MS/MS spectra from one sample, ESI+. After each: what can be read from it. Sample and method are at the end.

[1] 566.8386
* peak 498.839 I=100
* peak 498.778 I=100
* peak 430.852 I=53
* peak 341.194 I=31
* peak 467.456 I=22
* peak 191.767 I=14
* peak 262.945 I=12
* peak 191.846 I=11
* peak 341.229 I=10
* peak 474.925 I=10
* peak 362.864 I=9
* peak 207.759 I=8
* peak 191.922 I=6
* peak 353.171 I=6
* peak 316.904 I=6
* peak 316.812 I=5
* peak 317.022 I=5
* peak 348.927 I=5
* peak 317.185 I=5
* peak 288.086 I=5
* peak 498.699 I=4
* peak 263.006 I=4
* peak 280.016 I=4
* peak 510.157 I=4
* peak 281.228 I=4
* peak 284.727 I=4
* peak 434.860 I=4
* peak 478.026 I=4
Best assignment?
Reads as inorganic or metal-containing ion. RT 54 s.

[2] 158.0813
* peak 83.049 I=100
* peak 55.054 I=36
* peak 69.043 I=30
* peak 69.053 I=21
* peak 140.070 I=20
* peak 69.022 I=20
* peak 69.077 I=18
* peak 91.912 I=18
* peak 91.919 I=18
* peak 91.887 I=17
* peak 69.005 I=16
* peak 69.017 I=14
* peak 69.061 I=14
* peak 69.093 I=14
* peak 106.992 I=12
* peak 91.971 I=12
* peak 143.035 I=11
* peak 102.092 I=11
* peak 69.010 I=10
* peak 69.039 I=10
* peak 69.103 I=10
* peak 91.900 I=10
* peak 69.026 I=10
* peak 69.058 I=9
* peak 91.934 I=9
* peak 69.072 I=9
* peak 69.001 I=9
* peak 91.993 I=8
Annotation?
Best ion formula, uncertain: C7H12NO3+. RT 237 s.

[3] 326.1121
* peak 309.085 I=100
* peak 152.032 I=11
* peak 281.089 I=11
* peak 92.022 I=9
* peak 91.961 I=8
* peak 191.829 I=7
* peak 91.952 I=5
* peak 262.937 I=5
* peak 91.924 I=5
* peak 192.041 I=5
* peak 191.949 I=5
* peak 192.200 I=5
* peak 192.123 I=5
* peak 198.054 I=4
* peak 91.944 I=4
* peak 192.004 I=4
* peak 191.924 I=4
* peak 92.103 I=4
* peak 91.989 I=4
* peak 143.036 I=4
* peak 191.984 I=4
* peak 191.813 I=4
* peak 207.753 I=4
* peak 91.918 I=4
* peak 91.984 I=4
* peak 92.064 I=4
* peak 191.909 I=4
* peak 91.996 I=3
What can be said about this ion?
Precursor loses NH3 to 309.085, CH3NO to 281.089. Candidate ion formulas, none certain: C13H22NNaO5P+ 0.97. Top candidate: [M+Na]+ of C13H22NO5P. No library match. RT 312 s.

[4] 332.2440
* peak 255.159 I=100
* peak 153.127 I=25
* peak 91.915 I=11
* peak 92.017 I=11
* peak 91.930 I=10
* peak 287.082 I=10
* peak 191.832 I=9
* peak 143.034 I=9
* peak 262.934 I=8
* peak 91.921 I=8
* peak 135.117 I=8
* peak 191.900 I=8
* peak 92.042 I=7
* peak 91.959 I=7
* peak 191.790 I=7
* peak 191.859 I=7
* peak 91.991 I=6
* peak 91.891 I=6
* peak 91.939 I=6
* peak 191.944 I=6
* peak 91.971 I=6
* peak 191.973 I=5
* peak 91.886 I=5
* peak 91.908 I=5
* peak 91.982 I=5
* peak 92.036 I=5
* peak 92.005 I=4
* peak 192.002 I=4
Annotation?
Best ion formula, uncertain: C17H34NO5+. This scan alone may not settle the call. RT 367 s.
Assigned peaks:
255.159 C14H23O4+ loss of C3H11NO
153.127 C10H17O+ loss of C7H17NO4
143.034 C6H7O4+ loss of C11H27NO
135.117 C10H15+ loss of C7H19NO5

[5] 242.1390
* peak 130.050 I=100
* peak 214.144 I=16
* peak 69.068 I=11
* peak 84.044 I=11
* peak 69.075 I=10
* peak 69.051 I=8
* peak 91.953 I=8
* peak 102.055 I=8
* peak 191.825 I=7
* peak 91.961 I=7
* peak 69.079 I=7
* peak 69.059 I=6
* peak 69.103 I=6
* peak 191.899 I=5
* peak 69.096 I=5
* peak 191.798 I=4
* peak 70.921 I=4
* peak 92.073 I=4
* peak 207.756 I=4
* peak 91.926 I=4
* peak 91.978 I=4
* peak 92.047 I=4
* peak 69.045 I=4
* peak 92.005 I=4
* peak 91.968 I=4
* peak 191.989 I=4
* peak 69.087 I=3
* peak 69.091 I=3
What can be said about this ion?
Best ion formula, uncertain: C12H20NO4+. Likely class: Carboxylic acids and derivatives. RT 371 s.
Assigned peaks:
214.144 C11H20NO3+ loss of CO
130.050 C5H8NO3+ loss of C7H12O
102.055 C4H8NO2+ loss of C8H12O2
84.044 C4H6NO+ loss of C8H14O3

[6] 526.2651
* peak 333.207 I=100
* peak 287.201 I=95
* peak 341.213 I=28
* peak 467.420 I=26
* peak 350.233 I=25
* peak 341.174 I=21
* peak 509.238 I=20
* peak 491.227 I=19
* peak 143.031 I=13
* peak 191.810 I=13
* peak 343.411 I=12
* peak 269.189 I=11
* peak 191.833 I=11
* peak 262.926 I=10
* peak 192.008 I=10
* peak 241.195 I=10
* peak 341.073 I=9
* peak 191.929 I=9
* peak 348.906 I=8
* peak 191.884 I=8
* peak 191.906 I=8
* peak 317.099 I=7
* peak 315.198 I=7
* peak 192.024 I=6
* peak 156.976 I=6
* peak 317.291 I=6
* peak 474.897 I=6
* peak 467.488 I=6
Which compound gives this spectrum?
Precursor loses NH3 to 509.238, H2O + NH3 to 491.227, C6H8O6 to 350.233. Formula: undetermined. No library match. RT 479 s.

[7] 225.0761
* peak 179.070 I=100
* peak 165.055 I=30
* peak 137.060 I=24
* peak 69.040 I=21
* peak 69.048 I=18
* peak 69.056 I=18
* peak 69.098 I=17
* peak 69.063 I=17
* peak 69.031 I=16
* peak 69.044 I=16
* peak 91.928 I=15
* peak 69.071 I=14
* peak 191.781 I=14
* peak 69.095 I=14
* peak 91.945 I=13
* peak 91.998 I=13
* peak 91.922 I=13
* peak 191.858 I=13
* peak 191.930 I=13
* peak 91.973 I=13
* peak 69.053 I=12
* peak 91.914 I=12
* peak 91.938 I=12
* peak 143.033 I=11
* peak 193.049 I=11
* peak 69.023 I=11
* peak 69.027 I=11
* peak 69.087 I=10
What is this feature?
Best ion formula, uncertain: C11H13O5+. Much of the strong signal is not assigned to this ion. RT 529 s.

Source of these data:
Organism: Homo sapiens
Acquired on: LTQ Orbitrap
Material: urine
Time: 0 min
Treatment: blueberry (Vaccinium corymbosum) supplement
Method: positive ionization, DDA, LTQ Orbitrap
Data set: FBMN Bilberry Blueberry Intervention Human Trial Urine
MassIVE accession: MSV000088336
